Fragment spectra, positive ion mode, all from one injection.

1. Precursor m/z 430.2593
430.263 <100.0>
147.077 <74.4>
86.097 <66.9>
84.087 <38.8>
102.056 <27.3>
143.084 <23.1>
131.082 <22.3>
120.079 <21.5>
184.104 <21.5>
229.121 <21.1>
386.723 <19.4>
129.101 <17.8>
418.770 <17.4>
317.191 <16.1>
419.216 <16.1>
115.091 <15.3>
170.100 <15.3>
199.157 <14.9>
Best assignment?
Low-mass fragments fit 147.077 C5H11N2O3+, 131.082 C5H11N2O2+, 102.056 C4H8NO2+, 86.097 C5H12N+. Elutes at 3.5 min.

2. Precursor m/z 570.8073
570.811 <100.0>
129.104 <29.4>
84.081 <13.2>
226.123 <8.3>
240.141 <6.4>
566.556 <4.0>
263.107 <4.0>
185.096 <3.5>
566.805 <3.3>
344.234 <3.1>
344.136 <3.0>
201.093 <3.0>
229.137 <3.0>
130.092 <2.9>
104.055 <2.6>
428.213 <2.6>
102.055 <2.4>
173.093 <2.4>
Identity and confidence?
Low-mass fragments fit 102.055 C4H8NO2+, 84.081 C5H10N+. Elutes at 3.8 min.

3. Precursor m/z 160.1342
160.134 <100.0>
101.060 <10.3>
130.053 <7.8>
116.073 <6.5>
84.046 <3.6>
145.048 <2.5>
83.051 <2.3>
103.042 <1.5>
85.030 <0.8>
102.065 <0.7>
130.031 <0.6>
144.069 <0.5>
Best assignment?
Best ion formula, uncertain: C8H18NO2+. A better scan would help confirm this. Elutes at 0.3 min.

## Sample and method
Organism: Mus musculus
Instrument: Bruker impact HD (Q-TOF)
Preparation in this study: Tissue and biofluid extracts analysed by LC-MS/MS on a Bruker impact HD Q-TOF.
Study design: Metabolomics of maternal and fetal tissues and biofluids in a mouse maternal immune stimulation (MIA) model at embryonic day 17.5. Dams were injected with saline or poly(I:C), and many organs were sampled to study the fetomaternal metabolome and the microbiome's role.
Time: embryonic day 17.5
Material: colon
Treatment: poly(I:C) (maternal immune stimulation)
Study: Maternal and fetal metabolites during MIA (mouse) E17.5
